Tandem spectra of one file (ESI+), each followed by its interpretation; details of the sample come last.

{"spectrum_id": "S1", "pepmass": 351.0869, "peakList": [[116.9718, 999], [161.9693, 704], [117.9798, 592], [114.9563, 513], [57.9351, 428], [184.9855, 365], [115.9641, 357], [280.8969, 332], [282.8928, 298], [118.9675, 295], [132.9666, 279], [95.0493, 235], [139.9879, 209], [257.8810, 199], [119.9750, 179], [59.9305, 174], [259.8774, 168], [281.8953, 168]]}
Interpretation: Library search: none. Formula: undetermined. Small ions: 95.0493 C6H7O+. Elutes at 12.1 min.

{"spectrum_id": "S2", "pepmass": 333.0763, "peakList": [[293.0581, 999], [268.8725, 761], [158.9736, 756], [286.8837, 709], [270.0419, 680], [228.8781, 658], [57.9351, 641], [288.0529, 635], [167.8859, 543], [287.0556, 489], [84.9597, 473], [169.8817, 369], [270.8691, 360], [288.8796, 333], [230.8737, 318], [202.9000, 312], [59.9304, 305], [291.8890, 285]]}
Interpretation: Ion formula probably C20H13O5+. The call may need more than this one scan. Much of the strong signal is not assigned to this ion. Elutes at 12.2 min.

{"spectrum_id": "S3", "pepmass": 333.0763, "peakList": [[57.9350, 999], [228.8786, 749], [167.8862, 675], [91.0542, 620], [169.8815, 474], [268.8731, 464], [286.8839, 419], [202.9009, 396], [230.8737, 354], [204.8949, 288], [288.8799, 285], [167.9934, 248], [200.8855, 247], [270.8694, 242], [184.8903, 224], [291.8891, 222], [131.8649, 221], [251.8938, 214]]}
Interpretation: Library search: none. Formula: undetermined. Small ions: 91.0542 C7H7+. Commonly read as 91.0542 (benzyl or tropylium), though other structures fit. Elutes at 12.1 min.

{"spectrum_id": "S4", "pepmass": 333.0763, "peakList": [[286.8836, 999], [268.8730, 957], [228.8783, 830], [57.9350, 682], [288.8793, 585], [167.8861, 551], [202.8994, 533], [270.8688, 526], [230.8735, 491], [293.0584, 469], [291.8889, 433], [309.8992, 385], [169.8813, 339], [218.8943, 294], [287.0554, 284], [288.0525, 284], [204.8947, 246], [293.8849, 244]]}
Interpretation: Ion formula probably C20H13O5+. The call may need more than this one scan. Much of the strong signal is not assigned to this ion. Elutes at 12.1 min.

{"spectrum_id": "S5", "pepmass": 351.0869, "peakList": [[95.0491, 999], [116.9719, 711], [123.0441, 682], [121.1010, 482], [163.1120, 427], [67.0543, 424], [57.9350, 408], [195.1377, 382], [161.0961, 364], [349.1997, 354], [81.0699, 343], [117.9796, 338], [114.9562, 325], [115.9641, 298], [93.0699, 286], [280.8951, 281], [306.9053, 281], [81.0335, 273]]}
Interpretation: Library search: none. Formula: undetermined. Small ions: 123.0441 C7H7O2+, 121.1010 C9H13+, 93.0699 C7H9+, 81.0699 C6H9+, 67.0543 C5H7+. Elutes at 12.1 min.

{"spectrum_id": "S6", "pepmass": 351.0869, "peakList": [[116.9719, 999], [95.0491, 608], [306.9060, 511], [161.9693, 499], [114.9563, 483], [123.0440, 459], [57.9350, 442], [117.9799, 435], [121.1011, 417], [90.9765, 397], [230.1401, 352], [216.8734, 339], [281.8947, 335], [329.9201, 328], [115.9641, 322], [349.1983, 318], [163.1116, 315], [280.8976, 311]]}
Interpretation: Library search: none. Formula: undetermined. Small ions: 121.1011 C9H13+. Elutes at 12.1 min.

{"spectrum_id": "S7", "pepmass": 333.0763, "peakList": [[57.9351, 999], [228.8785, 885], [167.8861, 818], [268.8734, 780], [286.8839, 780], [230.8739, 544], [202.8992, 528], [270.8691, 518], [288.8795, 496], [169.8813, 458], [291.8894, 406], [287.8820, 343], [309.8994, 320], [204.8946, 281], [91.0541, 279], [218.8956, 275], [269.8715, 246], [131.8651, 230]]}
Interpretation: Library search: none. Formula: undetermined. Small ions: 91.0541 C7H7+. Commonly read as 91.0541 (benzyl or tropylium), though other structures fit. Elutes at 12.1 min.

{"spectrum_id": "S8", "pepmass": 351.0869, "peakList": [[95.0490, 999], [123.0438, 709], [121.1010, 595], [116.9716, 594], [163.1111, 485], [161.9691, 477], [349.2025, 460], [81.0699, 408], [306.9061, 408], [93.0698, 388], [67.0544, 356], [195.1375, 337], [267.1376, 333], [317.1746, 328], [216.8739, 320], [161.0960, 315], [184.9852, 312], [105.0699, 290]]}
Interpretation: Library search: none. Formula: undetermined. Small ions: 121.1010 C9H13+, 105.0699 C8H9+, 93.0698 C7H9+, 81.0699 C6H9+, 67.0544 C5H7+. Elutes at 12.2 min.

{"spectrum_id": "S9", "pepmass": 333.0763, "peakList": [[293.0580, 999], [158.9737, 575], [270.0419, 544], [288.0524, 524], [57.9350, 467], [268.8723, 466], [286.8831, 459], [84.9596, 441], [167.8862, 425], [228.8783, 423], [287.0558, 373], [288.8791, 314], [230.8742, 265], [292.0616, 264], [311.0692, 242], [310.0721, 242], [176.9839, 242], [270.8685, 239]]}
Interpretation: Ion formula probably C20H13O5+. The call may need more than this one scan. Much of the strong signal is not assigned to this ion. Elutes at 12.2 min.

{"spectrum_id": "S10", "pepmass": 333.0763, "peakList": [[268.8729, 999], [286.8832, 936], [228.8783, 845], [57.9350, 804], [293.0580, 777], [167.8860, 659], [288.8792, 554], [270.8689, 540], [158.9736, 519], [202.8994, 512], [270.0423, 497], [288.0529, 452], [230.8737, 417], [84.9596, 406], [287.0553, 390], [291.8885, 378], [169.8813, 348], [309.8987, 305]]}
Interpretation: Ion formula probably C20H13O5+. The call may need more than this one scan. Much of the strong signal is not assigned to this ion. Elutes at 12.2 min.

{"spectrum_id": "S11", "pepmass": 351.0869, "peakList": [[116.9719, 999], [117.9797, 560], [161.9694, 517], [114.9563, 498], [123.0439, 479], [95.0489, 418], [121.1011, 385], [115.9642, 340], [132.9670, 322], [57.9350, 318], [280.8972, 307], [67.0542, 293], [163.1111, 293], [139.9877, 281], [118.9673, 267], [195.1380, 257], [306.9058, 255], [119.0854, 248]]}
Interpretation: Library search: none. Formula: undetermined. Small ions: 121.1011 C9H13+, 119.0854 C9H11+, 67.0542 C5H7+. Elutes at 12.1 min.

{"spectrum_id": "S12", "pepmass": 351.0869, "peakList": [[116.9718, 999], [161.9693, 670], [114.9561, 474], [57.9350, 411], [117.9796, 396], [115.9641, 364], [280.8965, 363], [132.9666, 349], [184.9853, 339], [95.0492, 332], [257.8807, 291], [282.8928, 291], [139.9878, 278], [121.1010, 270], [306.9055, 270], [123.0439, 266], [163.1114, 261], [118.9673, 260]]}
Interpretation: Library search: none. Formula: undetermined. Small ions: 121.1010 C9H13+, 95.0492 C6H7O+. Elutes at 12.1 min.

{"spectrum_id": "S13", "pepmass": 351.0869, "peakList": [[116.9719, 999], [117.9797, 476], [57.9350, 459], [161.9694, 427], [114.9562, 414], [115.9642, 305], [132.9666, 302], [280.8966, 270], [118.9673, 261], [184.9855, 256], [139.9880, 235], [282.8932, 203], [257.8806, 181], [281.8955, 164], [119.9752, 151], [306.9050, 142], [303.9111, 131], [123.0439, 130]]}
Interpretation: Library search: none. Formula: undetermined. Elutes at 12.1 min.

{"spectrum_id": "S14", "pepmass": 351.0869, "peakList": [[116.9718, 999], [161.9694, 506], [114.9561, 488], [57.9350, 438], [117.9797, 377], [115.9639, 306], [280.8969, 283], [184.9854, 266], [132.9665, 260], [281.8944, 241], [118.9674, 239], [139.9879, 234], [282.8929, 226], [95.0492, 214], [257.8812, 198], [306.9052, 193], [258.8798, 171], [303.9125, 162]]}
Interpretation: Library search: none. Formula: undetermined. Small ions: 95.0492 C6H7O+. Elutes at 12.1 min.

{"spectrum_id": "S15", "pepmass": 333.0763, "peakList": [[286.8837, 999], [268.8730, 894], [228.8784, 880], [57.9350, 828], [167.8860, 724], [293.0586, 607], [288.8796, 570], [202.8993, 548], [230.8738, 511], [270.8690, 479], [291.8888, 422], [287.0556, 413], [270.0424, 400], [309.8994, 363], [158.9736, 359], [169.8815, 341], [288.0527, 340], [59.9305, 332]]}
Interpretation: Ion formula probably C20H13O5+. The call may need more than this one scan. Much of the strong signal is not assigned to this ion. Elutes at 12.2 min.

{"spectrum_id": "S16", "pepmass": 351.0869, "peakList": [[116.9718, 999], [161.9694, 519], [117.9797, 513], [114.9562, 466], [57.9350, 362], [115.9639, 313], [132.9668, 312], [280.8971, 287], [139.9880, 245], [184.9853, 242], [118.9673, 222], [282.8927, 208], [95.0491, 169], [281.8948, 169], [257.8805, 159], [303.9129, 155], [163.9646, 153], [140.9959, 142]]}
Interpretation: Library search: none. Formula: undetermined. Elutes at 12.1 min.

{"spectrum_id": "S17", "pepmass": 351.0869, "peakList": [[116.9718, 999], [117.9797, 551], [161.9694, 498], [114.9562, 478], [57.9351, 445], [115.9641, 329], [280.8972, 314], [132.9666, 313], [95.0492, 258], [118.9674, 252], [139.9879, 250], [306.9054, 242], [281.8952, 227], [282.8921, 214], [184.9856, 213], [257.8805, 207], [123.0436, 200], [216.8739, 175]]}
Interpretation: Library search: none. Formula: undetermined. Elutes at 12.1 min.

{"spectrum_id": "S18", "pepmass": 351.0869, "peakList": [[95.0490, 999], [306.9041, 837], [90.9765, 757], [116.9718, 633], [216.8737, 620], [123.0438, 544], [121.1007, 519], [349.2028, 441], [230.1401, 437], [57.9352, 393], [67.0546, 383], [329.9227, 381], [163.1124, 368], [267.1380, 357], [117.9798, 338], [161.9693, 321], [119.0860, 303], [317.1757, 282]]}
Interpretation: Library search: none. Formula: undetermined. Small ions: 121.1007 C9H13+, 119.0860 C9H11+, 67.0546 C5H7+. Elutes at 12.1 min.

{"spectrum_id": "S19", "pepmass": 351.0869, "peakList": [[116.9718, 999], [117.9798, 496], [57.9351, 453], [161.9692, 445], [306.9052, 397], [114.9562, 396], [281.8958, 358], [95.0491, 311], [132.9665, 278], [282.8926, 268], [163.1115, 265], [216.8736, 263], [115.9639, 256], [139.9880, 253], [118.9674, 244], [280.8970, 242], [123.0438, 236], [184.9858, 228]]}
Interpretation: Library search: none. Formula: undetermined. Elutes at 12.1 min.

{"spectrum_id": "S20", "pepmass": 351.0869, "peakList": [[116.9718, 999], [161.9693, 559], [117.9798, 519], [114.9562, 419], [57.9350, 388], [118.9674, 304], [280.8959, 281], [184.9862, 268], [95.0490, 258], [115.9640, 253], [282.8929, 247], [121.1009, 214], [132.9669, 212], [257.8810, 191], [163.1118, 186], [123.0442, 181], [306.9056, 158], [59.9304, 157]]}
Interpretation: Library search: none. Formula: undetermined. Small ions: 123.0442 C7H7O2+, 121.1009 C9H13+. Elutes at 12.1 min.

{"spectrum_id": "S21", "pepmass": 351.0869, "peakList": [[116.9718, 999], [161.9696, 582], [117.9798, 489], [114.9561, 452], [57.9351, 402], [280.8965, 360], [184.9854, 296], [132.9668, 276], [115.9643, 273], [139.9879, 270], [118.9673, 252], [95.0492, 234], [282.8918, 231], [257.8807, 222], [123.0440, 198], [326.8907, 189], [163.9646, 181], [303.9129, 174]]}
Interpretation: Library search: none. Formula: undetermined. Small ions: 95.0492 C6H7O+. Elutes at 12.1 min.

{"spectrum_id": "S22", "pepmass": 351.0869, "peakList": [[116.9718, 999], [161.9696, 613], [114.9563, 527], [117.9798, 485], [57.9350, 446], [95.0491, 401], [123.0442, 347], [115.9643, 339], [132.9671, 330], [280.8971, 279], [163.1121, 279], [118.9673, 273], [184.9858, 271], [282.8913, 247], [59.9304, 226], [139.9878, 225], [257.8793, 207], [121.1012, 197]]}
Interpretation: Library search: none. Formula: undetermined. Small ions: 123.0442 C7H7O2+, 121.1012 C9H13+. Elutes at 12.1 min.

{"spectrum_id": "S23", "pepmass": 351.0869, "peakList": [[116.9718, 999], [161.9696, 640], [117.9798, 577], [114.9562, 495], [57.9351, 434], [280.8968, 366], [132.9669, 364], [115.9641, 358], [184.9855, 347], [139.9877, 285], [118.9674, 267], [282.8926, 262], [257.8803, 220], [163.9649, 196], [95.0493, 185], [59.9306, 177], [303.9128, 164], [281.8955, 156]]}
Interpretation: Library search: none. Formula: undetermined. Small ions: 95.0493 C6H7O+. Elutes at 12.1 min.

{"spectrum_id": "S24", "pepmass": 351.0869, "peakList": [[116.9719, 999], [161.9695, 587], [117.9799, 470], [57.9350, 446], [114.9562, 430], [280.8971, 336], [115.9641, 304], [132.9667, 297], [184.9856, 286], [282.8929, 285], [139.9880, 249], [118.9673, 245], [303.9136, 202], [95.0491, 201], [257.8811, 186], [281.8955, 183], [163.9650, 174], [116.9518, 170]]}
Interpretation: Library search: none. Formula: undetermined. Elutes at 12.1 min.

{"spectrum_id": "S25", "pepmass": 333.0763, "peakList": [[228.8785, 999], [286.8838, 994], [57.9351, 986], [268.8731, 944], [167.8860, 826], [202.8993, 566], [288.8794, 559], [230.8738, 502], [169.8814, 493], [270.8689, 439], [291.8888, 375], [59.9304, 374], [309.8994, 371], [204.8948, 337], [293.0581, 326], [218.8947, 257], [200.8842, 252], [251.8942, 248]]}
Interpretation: Ion formula probably C20H13O5+. The call may need more than this one scan. Much of the strong signal is not assigned to this ion. Elutes at 12.1 min.

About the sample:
Acquired on: Q Exactive
Study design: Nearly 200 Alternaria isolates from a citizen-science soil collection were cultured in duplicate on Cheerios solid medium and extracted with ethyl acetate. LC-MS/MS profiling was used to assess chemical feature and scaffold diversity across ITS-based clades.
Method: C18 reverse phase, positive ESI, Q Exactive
Run type: standard
Extract: ethyl acetate
Material: altertoxin II
Data set: Chemical and Genetic Fungal Diversity
